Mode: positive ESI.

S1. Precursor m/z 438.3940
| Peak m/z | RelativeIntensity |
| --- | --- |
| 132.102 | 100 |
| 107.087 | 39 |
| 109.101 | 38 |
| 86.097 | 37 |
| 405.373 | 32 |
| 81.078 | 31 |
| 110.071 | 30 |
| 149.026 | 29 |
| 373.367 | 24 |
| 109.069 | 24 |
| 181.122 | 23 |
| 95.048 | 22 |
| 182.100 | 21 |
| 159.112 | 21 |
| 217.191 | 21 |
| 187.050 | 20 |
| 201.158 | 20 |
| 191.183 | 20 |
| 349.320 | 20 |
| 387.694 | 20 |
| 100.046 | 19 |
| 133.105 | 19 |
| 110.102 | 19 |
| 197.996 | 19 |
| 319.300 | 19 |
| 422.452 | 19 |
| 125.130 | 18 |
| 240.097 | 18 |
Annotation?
Best ion formula, uncertain: C27H52NO3+. RT 615 s.

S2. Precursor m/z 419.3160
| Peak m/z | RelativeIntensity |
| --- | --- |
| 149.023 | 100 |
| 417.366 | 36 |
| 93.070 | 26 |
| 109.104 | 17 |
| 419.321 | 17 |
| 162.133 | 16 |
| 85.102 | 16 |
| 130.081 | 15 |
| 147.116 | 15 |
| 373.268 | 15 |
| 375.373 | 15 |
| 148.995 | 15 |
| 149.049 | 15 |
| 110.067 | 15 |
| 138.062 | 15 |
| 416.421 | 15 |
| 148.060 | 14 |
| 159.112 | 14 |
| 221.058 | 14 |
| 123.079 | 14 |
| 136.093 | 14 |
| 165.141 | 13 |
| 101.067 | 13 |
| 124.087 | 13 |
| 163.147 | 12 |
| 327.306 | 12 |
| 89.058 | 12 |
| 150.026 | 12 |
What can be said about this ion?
Best ion formula, uncertain: C26H43O4+. Some main peaks are unassigned, so the spectrum may be mixed. RT 630 s.

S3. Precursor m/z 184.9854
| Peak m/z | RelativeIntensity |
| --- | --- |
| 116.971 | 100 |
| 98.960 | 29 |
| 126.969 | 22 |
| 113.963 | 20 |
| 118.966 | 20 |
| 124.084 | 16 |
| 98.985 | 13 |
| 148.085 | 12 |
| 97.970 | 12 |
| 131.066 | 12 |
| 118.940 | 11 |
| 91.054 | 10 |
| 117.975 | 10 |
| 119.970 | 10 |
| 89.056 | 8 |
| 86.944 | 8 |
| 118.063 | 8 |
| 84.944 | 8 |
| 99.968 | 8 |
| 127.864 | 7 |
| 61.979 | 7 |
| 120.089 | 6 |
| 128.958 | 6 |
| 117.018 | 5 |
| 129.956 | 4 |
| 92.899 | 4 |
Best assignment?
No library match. No confident formula. Mass differences fit C3H2O3 to 98.985. RT 804 s.

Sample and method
Species: Pseudomonas aeruginosa
Instrument: maXis
Study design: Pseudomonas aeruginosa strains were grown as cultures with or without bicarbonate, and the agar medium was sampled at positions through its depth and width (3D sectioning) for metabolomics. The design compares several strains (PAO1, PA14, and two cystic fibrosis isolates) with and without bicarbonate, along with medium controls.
Treatment: bicarbonate
Strain: PA14
Title: Bicarbonate and Pseudomonas 3D
Keywords: 3D Microbial culture
MassIVE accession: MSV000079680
